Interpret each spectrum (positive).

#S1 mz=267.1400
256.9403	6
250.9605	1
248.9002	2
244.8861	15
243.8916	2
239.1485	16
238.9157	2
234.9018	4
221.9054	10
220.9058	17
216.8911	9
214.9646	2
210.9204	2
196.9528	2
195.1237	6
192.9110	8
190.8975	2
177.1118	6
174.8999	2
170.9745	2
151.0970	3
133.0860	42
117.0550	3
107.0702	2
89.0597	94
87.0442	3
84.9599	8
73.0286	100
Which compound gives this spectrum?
By mass alone: 89.0597 C4H9O2+, 73.0286 C3H5O2+. Often a marker: 89.0597 (polyethylene glycol unit); isomers are possible. No confident formula. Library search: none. Retention time: 522 s.

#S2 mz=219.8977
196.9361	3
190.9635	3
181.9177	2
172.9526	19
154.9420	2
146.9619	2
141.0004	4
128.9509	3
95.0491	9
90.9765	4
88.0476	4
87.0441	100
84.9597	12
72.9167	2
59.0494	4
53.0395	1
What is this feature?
Likely inorganic or metal-containing ion. Retention time: 525 s.

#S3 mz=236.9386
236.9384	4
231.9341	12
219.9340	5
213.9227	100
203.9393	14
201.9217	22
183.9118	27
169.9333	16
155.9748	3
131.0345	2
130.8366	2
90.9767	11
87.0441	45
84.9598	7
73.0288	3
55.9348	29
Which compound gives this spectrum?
Likely inorganic or metal-containing ion. Retention time: 529 s.

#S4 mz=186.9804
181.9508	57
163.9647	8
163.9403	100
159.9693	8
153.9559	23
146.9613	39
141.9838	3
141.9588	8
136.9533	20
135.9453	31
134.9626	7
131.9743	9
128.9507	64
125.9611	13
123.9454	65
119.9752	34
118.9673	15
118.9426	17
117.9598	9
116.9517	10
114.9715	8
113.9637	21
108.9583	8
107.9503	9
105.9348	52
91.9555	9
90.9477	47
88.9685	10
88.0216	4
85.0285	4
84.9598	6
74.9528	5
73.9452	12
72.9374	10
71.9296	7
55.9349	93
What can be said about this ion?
Likely inorganic or metal-containing ion. Retention time: 529 s.

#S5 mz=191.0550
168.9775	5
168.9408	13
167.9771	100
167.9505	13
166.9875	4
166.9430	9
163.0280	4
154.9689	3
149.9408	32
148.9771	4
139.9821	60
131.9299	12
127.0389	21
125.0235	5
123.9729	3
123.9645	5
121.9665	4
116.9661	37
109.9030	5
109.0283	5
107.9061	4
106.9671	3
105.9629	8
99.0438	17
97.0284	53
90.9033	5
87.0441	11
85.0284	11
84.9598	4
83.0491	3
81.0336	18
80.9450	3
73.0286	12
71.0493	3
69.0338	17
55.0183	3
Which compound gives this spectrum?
Best ion formula, uncertain: C7H11O6+. Possibly formed in the source. Some main peaks are unassigned, so the spectrum may be mixed. Retention time: 530 s.

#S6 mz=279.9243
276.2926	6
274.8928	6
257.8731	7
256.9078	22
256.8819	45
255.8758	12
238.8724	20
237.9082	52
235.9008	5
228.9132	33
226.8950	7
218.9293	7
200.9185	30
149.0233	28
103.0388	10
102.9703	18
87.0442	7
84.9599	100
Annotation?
Likely inorganic or metal-containing ion. Retention time: 531 s.

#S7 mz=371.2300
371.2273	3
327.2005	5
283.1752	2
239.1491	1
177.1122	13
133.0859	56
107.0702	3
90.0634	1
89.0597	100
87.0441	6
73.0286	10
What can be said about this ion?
[M+H]+ of C16H34O9; probably Octaethylene glycol, OCCOCCOCCOCCOCCOCCOCCOCCO or a near isomer. Retention time: 531 s.
Structure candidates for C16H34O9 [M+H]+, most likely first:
Octaethylene glycol, OCCOCCOCCOCCOCCOCCOCCOCCO 0.33
something else 0.67
Fragment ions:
73.0286 = C3H5O2+
87.0441 = C4H7O2+
89.0597 = C4H9O2+
177.1122 = C8H17O4+
327.2005 = C14H31O8+ (loss of C2H4O)
371.2273 = C16H35O9+ (precursor)

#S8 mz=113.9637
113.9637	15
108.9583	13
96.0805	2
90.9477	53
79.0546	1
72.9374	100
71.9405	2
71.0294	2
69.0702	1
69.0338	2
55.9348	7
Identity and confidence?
Likely iron adduct ion: FeC2H4NO+. Retention time: 531 s.

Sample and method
Source given for the study: environmental samples
Mass spectrometer: Q Exactive
Study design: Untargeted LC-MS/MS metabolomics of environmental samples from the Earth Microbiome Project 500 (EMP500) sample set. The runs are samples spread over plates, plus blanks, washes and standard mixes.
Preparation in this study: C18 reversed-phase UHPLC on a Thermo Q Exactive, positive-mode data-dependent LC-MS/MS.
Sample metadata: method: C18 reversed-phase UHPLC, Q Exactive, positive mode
Title: EMP 500 Metabolomics
Tags: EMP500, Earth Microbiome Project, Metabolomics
